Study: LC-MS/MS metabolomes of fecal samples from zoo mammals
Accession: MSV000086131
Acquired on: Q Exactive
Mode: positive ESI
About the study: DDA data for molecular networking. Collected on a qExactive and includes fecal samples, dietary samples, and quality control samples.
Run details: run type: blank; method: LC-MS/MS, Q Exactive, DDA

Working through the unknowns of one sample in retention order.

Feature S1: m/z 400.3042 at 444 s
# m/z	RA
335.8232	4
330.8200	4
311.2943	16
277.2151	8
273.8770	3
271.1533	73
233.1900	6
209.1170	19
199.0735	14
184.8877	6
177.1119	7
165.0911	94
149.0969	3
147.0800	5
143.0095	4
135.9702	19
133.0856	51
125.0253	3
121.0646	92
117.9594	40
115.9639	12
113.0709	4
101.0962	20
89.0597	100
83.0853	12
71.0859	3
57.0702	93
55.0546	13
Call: Likely Triton X-45(n=4), CC(C)(C)CC(C)(C)c1ccc(OCCOCCOCCOCCO)cc1 (C22H38O5, [M+NH4]+). (p = 0.77).
Peak formulas, by exact mass: 55.0546: C4H7+; 57.0702: C4H9+ (*C(C)(C)C); 83.0853: C6H11+; 101.0962: C6H13O+; 121.0646: C8H9O+; 147.0800: C10H11O+; 165.0911: C10H13O2+; 209.1170: C12H17O3+; 271.1533: C14H23O5+ (*c1ccc(OCCOCCOCCOCCO)cc1); 311.2943: C20H39O2+ loss of C2H3NO3
Structure candidates for C22H38O5 [M+NH4]+, most likely first: Triton X-45(n=4), CC(C)(C)CC(C)(C)c1ccc(OCCOCCOCCOCCO)cc1 77%; something else 23%

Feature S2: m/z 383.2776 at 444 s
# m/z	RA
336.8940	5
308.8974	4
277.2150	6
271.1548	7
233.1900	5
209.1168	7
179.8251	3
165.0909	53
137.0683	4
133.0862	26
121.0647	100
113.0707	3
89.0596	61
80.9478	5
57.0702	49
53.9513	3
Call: Likely Triton X-45(n=4), CC(C)(C)CC(C)(C)c1ccc(OCCOCCOCCOCCO)cc1 (C22H38O5, [M+H]+). (p = 0.75).
Peak formulas, by exact mass: 57.0702: C4H9+ (*C(C)(C)C); 121.0647: C8H9O+; 165.0909: C10H13O2+; 209.1168: C12H17O3+; 233.1900: C16H25O+ (*CCOc1ccc(C(C)(C)CC(C)(C)C)cc1); 271.1548: C14H23O5+ (*c1ccc(OCCOCCOCCOCCO)cc1)
Structure candidates for C22H38O5 [M+H]+, most likely first: Triton X-45(n=4), CC(C)(C)CC(C)(C)c1ccc(OCCOCCOCCOCCO)cc1 75%; something else 25%

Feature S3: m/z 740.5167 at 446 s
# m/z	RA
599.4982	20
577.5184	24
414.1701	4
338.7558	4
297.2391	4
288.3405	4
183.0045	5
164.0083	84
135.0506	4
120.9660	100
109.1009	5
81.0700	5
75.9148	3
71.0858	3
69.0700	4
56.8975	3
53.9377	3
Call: Tentative composition C39H76NNaO8P+.

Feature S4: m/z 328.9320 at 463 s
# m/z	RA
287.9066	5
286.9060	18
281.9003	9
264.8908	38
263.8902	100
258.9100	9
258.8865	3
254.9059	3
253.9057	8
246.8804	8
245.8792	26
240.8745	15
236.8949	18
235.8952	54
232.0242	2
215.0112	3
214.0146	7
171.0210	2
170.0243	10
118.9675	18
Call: Reads as inorganic or metal-containing ion. (p = 0.80)

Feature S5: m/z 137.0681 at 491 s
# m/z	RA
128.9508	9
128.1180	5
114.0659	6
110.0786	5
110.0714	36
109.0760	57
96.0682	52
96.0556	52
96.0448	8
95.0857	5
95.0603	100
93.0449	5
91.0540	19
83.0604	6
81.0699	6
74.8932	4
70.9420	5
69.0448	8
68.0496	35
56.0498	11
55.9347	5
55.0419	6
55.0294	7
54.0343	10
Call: Tentatively 1,3-Dimethyl-2-imidazolidinone, CN1CCN(C)C1=O (C5H10N2O, [M+Na]+). This ion alone may not settle the call. (p = 0.63).
Peak formulas, by exact mass: 54.0343: C3H4N+ loss of C2H6NNaO; 55.0294: C2H3N2+ loss of C3H7NaO; 56.0498: C3H6N+ loss of C2H4NNaO; 68.0496: C4H6N+ loss of CH4NNaO; 69.0448: C3H5N2+ loss of C2H5NaO; 83.0604: C4H7N2+ loss of CH3NaO; 95.0603: C5H7N2+ loss of H3NaO; 96.0448: C5H6NO+ loss of H4NNa

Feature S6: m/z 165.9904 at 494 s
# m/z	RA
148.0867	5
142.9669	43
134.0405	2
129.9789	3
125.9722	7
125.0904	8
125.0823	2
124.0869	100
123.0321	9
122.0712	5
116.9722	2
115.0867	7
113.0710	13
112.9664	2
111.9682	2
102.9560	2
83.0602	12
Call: No annotation.

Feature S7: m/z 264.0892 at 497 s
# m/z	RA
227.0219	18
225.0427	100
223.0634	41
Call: Reads as siloxane background ion. (p = 0.95)

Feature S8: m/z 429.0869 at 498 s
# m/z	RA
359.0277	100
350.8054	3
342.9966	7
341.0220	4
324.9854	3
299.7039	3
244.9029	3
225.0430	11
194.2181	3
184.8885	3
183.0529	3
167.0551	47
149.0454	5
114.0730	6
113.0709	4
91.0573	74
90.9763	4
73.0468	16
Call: Reads as siloxane background ion. (p = 0.95)

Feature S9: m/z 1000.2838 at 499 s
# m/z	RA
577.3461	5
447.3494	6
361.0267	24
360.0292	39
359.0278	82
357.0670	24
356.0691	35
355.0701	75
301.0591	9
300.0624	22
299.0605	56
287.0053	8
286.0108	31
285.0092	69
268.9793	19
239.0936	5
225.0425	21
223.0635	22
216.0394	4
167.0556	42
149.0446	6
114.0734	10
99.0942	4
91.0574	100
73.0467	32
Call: Reads as siloxane background ion. (p = 0.95)

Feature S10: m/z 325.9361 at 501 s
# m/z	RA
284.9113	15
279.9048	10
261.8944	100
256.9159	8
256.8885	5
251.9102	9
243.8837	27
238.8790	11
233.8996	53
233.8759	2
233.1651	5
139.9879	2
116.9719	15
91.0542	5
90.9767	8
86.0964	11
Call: Reads as inorganic or metal-containing ion. (p = 0.80)

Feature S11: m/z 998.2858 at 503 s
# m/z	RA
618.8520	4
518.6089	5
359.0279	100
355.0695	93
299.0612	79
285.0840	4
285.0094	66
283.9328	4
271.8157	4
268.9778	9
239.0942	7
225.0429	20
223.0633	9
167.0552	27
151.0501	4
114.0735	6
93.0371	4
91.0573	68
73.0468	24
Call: Reads as siloxane background ion. (p = 0.95)

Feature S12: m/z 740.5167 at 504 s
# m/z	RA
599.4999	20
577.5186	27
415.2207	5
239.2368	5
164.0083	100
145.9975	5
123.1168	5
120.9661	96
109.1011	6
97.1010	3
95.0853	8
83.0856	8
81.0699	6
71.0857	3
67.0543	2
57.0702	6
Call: Likely formula C39H76NO8P ([M+Na]+, ion C39H76NNaO8P+). (p = 0.90).
Peak formulas, by exact mass: 57.0702: C4H9+; 81.0699: C6H9+; 83.0856: C6H11+; 95.0853: C7H11+; 109.1011: C8H13+; 123.1168: C9H15+; 145.9975: C2H6NNaO3P+; 164.0083: C2H8NNaO4P+; 239.2368: C16H31O+; 415.2207: C19H37NaO6P+; 577.5186: C37H69O4+; 599.4999: C37H68NaO4+

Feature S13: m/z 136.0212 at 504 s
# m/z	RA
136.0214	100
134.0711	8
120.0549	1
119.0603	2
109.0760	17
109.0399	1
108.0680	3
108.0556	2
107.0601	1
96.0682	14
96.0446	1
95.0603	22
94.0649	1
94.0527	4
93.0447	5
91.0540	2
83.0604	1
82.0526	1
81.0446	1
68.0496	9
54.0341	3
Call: Tentative composition C7H6NS+.

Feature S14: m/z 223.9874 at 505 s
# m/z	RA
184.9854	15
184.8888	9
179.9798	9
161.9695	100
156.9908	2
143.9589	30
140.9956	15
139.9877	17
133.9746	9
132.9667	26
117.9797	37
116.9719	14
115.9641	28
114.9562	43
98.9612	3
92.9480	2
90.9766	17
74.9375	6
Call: Reads as inorganic or metal-containing ion. (p = 0.80)

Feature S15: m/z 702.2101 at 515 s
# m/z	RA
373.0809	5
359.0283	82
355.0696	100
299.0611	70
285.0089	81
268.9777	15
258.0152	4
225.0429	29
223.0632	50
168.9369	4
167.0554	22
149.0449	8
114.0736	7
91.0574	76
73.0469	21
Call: Reads as siloxane background ion. (p = 0.95)

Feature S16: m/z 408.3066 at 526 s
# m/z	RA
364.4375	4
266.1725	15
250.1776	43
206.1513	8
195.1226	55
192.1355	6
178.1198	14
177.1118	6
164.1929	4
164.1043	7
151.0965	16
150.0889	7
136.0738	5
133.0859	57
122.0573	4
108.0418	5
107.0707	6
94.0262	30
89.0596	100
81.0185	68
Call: Tentative composition C22H43NNaO4+. (p = 0.67).
Peak formulas, by exact mass: 81.0185: CH5O4+; 94.0262: C3H5NNaO+; 107.0707: C4H11O3+; 108.0418: C4H7NNaO+; 136.0738: C6H11NNaO+; 150.0889: C7H13NNaO+; 151.0965: C6H15O4+; 164.1043: C8H15NNaO+; 178.1198: C9H17NNaO+; 192.1355: C10H19NNaO+; 206.1513: C11H21NNaO+; 250.1776: C13H25NNaO2+; 266.1725: C13H25NNaO3+

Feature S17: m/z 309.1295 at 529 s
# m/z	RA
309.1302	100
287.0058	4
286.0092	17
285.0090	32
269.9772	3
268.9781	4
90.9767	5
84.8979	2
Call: Reads as siloxane background ion. (p = 0.95)

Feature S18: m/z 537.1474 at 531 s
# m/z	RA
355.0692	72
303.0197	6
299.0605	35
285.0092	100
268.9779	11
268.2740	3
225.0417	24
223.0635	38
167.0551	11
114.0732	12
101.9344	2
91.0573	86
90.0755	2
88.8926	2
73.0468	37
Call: Reads as siloxane background ion. (p = 0.95)

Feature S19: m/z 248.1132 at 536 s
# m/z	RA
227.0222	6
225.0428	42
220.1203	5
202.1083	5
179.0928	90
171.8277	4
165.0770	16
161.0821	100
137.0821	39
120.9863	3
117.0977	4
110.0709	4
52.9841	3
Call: Tentative composition C11H14N5O2+. (p = 0.51).
Peak formulas, by exact mass: 137.0821: C6H9N4+; 161.0821: C8H9N4+ loss of C3H5NO2; 165.0770: C7H9N4O+ loss of C4H5NO; 179.0928: C8H11N4O+ loss of C3H3NO; 202.1083: C10H12N5+ loss of CH2O2
